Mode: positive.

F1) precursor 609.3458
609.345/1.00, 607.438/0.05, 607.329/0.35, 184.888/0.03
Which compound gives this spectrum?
Tentative composition C34H50NaO8+. A better scan would help confirm this. RT = 9.9 min

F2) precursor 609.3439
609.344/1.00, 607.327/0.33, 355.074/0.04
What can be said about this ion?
Tentative composition C34H50NaO8+. A better scan would help confirm this. RT = 10.2 min

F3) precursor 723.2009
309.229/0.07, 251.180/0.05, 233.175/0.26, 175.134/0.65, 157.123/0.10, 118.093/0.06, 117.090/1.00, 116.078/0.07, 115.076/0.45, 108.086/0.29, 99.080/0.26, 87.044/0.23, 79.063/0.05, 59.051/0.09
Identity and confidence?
Small ions: 87.044 C4H7O2+, 59.051 C3H7O+. No formula scored well. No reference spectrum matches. RT = 10.6 min

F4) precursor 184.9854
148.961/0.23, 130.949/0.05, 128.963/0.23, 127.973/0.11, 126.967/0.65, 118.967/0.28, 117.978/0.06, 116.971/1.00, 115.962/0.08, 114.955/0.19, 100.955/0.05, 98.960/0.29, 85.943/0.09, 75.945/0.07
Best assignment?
Likely inorganic or metal-containing ion. Estimated probability 0.80. RT = 10.9 min

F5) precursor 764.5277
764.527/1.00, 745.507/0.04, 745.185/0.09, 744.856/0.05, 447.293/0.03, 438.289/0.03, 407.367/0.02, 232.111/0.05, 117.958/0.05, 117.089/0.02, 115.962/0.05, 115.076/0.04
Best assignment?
Tentative composition C43H75NO8P+. A better scan would help confirm this. RT = 10.9 min

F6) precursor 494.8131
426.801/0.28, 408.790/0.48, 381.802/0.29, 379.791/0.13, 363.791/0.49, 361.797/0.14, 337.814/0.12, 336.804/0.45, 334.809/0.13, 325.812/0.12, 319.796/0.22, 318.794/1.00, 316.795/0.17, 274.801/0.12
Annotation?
Likely inorganic or metal-containing ion. Estimated probability 0.80. RT = 10.9 min

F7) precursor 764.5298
764.529/1.00 precursor, 744.841/0.01, 737.500/0.01, 612.416/0.01, 583.405/0.01, 505.345/0.01 C30H50O4P+, 438.292/0.01, 365.140/0.01, 351.229/0.01, 261.136/0.01, 244.164/0.01, 203.093/0.01 C9H15O5+, 117.091/0.01 C6H13O2+, 115.964/0.02
Identity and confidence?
Tentative composition C43H75NO8P+. A better scan would help confirm this. Estimated probability 0.71. RT = 11.0 min

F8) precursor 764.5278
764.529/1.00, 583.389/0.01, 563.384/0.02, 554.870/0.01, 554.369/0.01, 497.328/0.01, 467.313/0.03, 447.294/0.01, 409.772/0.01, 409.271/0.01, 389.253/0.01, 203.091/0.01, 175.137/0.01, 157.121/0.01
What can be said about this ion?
Tentative composition C43H75NO8P+. A better scan would help confirm this. RT = 11.0 min

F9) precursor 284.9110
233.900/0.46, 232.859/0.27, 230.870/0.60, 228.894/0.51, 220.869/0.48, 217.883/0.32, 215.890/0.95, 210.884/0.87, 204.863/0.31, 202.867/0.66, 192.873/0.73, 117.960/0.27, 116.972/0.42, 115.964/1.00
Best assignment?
Likely inorganic or metal-containing ion. Estimated probability 0.80. RT = 11.0 min

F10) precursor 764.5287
764.528/1.00 precursor, 679.458/0.01, 621.428/0.01 C36H62O6P+, 505.336/0.01, 496.328/0.01, 447.303/0.01 C27H44O3P+, 438.289/0.01, 409.269/0.01, 389.255/0.01, 380.248/0.01, 175.132/0.01 C9H19O3+, 174.072/0.01, 117.091/0.01 C6H13O2+, 115.964/0.01
Identity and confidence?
Tentative composition C43H75NO8P+. A better scan would help confirm this. Estimated probability 0.73. RT = 11.1 min

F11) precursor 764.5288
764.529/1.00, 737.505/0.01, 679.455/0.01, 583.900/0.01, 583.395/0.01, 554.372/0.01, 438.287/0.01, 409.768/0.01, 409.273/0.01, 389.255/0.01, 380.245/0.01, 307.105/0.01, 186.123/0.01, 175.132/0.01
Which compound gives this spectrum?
Tentative composition C43H75NO8P+. A better scan would help confirm this. RT = 11.1 min

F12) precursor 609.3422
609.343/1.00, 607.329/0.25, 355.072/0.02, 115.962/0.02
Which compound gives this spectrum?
Tentative composition C34H50NaO8+. A better scan would help confirm this. RT = 11.1 min

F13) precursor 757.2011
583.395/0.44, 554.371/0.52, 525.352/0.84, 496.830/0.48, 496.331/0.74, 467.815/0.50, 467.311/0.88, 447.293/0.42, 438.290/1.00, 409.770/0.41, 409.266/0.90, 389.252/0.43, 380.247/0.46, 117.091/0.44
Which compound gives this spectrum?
No formula scored well. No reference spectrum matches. RT = 11.2 min

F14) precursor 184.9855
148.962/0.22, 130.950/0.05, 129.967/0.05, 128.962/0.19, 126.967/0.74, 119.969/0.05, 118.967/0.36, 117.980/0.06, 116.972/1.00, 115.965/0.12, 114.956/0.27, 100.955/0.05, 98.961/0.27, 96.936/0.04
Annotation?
Likely inorganic or metal-containing ion. Estimated probability 0.80. RT = 11.2 min

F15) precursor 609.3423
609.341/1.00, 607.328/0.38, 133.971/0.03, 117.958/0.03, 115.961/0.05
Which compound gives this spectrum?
Tentative composition C34H50NaO8+. A better scan would help confirm this. RT = 11.2 min

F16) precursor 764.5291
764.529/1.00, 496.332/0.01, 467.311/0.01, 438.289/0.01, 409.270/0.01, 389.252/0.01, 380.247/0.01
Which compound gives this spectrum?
Tentative composition C43H75NO8P+. A better scan would help confirm this. Estimated probability 0.59. RT = 11.2 min

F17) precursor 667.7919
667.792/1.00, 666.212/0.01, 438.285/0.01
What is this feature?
Likely inorganic or metal-containing ion. A better scan would help confirm this. Estimated probability 0.55. RT = 11.3 min

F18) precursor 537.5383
453.788/0.06, 426.798/0.05, 408.788/0.10, 381.804/0.11, 363.789/0.10, 336.804/0.06, 318.795/0.19, 300.311/0.08, 299.306/0.17 C18H39N2O+, 283.284/0.23, 282.281/1.00 C18H36NO+, 281.298/0.16 C18H37N2+
Which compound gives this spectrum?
[M+H]+ of C34H68N2O2; a weak lead is N-[2-(hexadecanoylamino)ethyl]hexadecanamide, CCCCCCCCCCCCCCCC(=O)NCCNC(=O)CCCCCCCCCCCCCCC or something close to it. Likely class: Fatty Acyls. Estimated probability 0.65. RT = 11.4 min.
Possible structures for C34H68N2O2 [M+H]+ (probability): N-[2-(hexadecanoylamino)ethyl]hexadecanamide, CCCCCCCCCCCCCCCC(=O)NCCNC(=O)CCCCCCCCCCCCCCC, p=0.65; none of these, p=0.35

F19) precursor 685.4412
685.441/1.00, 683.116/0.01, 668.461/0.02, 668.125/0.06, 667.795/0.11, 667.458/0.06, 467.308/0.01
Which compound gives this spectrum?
Tentative composition C42H63NaO4P+. This ion alone may not settle the call. RT = 11.4 min

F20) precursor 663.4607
663.462/0.16 precursor, 607.391/0.28 C38H56O4P+, 552.332/0.19, 551.334/0.55 C34H48O4P+, 525.357/0.19, 505.335/0.15, 496.273/0.20, 495.268/1.00 C30H40O4P+, 467.312/0.16, 439.209/0.27 C26H32O4P+, 438.289/0.30, 409.768/0.15, 409.268/0.29, 380.245/0.20
What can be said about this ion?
Ion C42H64O4P+, likely [M+H]+ of C42H63O4P; structure open. Likely class: Organic phosphoric acids and derivatives. Estimated probability 0.81. RT = 11.5 min.
Possible structures for C42H63O4P [M+H]+ (probability): Tris(2,4-di-tert-butylphenyl)phosphate, CC(C)(C)c1ccc(OP(=O)(Oc2ccc(C(C)(C)C)cc2C(C)(C)C)Oc2ccc(C(C)(C)C)cc2C(C)(C)C)c(C(C)(C)C)c1, p=0.43; tris(2,6-ditert-butylphenyl) phosphate, CC(C)(C)c1cccc(C(C)(C)C)c1OP(=O)(Oc1c(C(C)(C)C)cccc1C(C)(C)C)Oc1c(C(C)(C)C)cccc1C(C)(C)C, p=0.03; none of these, p=0.54

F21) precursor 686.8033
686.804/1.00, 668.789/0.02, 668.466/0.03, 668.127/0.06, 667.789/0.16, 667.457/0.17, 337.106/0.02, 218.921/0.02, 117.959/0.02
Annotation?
Likely inorganic or metal-containing ion. A better scan would help confirm this. Estimated probability 0.62. RT = 11.5 min

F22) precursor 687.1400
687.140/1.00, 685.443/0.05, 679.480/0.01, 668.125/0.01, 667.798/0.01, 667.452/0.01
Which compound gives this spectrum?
Likely inorganic or metal-containing ion. A better scan would help confirm this. Estimated probability 0.70. RT = 11.6 min

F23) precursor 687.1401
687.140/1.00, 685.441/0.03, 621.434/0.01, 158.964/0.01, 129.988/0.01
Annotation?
Likely inorganic or metal-containing ion. A better scan would help confirm this. Estimated probability 0.78. RT = 11.6 min

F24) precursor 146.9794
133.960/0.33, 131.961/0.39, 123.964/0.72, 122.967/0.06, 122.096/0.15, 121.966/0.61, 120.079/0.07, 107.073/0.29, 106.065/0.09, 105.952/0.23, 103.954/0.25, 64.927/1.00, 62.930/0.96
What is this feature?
Likely inorganic or metal-containing ion. Estimated probability 0.80. RT = 12.1 min

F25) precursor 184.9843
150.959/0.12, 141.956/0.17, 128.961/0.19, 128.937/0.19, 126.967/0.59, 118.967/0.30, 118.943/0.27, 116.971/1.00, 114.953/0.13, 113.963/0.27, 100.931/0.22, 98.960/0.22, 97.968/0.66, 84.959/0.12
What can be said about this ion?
Likely inorganic or metal-containing ion. A better scan would help confirm this. Estimated probability 0.77. RT = 12.2 min

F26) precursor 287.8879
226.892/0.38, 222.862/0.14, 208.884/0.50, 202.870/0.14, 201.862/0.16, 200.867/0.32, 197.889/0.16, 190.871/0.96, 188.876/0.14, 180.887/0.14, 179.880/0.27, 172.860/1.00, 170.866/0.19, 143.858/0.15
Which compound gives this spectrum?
Likely inorganic or metal-containing ion. Estimated probability 0.80. RT = 12.3 min

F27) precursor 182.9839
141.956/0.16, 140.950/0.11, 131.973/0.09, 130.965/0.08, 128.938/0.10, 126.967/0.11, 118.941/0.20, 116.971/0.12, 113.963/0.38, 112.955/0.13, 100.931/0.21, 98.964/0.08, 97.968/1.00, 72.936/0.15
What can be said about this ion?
Likely inorganic or metal-containing ion. Estimated probability 0.80. RT = 12.4 min

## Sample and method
Sample origin: Homo sapiens
Acquired on: maXis
Treatment: after probiotic supplement
Material: rectal swab
Method: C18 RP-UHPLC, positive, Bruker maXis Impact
Clinical group: pregnant
Project: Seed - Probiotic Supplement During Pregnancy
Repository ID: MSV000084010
